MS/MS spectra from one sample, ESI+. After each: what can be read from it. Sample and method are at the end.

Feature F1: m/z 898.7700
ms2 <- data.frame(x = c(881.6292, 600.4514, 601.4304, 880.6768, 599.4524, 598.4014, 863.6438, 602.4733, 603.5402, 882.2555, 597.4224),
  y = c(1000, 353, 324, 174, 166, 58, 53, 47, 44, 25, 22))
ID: Ion formula probably C57H102NO6+. The selected precursor is its M+2 isotope peak. It comes off at 26.6 min.

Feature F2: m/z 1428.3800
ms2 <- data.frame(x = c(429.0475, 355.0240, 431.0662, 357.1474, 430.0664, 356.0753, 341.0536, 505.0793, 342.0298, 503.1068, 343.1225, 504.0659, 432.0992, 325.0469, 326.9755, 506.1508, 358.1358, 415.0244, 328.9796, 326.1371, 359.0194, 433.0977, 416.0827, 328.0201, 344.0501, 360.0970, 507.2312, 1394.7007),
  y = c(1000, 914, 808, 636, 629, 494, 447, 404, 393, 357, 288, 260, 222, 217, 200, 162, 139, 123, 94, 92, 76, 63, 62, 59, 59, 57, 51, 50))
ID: Likely siloxane background ion. This scan alone may not settle the call. It comes off at 26.5 min.

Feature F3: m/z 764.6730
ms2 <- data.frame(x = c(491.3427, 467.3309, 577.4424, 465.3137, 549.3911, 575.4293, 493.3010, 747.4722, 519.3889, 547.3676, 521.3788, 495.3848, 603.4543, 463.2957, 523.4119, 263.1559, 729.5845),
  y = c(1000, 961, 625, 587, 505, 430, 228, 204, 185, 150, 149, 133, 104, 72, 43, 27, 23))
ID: Ion formula C47H90NO6+; adduct and structure open. This scan alone may not settle the call. Some main peaks are unassigned, so the spectrum may be mixed. It comes off at 26.0 min.

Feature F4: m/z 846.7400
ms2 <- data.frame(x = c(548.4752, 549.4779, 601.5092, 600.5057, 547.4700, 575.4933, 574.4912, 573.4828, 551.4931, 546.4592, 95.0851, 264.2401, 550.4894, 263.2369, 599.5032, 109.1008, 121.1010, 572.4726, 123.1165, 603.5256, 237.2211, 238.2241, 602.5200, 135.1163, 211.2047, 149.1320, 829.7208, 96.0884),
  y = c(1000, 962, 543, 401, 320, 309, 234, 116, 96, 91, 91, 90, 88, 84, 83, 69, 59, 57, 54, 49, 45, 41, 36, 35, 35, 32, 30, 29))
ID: Ion formula probably C53H98NO6+. The selected precursor is its M+2 isotope peak. It comes off at 26.5 min.

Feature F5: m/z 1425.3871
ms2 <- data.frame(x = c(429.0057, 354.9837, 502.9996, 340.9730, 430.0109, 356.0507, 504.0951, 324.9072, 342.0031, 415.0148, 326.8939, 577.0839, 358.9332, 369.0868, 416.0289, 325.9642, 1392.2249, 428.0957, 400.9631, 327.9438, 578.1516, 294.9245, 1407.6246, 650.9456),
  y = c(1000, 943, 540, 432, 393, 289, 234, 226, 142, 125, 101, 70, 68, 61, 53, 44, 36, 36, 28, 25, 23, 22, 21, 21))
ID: Likely siloxane background ion. This scan alone may not settle the call. It comes off at 26.4 min.

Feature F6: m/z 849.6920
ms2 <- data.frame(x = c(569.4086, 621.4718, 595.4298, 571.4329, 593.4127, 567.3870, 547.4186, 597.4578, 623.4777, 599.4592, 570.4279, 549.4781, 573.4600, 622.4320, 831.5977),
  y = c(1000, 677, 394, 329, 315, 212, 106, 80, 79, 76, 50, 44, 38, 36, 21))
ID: Ion formula C53H94NaO6+; adduct and structure open. This scan alone may not settle the call. It comes off at 26.6 min.

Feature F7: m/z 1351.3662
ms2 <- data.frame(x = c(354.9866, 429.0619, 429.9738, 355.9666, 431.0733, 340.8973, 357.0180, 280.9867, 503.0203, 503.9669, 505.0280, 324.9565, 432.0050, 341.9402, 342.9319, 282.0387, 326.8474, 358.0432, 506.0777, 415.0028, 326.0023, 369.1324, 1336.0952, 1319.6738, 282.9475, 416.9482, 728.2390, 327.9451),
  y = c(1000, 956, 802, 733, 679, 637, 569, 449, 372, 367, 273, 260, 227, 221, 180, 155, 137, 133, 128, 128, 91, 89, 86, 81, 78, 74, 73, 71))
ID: Likely siloxane background ion. This scan alone may not settle the call. It comes off at 26.3 min.

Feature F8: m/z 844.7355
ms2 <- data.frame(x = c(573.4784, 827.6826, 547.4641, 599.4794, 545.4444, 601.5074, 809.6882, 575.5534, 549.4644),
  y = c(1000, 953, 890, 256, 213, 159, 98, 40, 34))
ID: Ion formula C53H98NO6+; adduct and structure open. It comes off at 26.5 min.

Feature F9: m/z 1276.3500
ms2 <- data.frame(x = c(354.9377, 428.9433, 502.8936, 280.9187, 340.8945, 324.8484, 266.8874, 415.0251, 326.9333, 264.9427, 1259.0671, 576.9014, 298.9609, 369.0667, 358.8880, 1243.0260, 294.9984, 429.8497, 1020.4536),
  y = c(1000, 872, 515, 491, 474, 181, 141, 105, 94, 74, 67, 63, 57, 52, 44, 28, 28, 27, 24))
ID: Likely siloxane background ion. This scan alone may not settle the call. It comes off at 26.0 min.

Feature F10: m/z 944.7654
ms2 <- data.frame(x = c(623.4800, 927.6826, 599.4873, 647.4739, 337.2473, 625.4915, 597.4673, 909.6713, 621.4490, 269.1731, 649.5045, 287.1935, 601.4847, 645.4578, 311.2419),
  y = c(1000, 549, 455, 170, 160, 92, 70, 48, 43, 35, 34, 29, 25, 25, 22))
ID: Ion formula probably C61H102NO6+. Some main peaks are unassigned, so the spectrum may be mixed. It comes off at 26.3 min.

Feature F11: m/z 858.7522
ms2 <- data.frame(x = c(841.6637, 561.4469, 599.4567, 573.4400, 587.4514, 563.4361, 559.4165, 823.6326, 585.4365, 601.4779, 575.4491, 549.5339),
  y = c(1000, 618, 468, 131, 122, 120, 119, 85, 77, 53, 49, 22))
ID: Ion formula C54H100NO6+; adduct and structure open. This scan alone may not settle the call. Some main peaks are unassigned, so the spectrum may be mixed. It comes off at 26.8 min.

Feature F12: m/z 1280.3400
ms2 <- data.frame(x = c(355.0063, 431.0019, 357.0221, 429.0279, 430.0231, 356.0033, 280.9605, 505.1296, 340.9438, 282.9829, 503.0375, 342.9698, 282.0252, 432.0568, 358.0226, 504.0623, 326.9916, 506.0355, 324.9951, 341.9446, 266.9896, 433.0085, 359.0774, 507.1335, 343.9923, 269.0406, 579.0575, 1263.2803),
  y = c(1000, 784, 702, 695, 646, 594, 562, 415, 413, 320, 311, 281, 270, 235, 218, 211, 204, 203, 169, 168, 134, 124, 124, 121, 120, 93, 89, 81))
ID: Likely siloxane background ion. This scan alone may not settle the call. It comes off at 25.9 min.

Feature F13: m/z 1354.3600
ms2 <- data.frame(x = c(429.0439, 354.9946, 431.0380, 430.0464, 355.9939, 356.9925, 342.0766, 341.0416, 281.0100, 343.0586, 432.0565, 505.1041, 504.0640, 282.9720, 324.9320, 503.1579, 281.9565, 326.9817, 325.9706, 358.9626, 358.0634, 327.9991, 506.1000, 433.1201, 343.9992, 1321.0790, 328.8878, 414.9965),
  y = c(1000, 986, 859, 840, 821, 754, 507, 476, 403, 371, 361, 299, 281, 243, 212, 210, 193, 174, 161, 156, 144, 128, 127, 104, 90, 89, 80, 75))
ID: Likely siloxane background ion. This scan alone may not settle the call. It comes off at 26.2 min.

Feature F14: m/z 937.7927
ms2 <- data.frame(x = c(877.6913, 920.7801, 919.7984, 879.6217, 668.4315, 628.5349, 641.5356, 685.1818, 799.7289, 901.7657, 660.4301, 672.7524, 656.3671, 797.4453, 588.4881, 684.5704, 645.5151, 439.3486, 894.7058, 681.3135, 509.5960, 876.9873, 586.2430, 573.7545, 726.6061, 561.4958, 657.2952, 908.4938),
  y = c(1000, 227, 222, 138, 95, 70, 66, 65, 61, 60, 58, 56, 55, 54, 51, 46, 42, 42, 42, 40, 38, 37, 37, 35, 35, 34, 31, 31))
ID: Ion formula probably C59H105N2O6+. Another ion of the same compound would help confirm this. It comes off at 26.7 min.

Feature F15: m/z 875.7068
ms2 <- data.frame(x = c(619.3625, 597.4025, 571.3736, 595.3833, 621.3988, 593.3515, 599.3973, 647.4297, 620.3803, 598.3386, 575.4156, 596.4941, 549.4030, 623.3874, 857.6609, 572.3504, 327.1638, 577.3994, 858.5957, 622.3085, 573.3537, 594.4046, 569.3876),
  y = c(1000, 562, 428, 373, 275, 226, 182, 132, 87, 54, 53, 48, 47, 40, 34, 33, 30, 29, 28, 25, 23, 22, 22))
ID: Ion formula C55H96NaO6+; adduct and structure open. This scan alone may not settle the call. It comes off at 26.8 min.

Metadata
Instrument: LTQ Velos ETD
Study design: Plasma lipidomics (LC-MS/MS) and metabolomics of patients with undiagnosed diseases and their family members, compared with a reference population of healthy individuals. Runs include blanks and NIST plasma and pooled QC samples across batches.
Run type: pooled QC
Method: LC-MS/MS lipidomics, positive mode
Title: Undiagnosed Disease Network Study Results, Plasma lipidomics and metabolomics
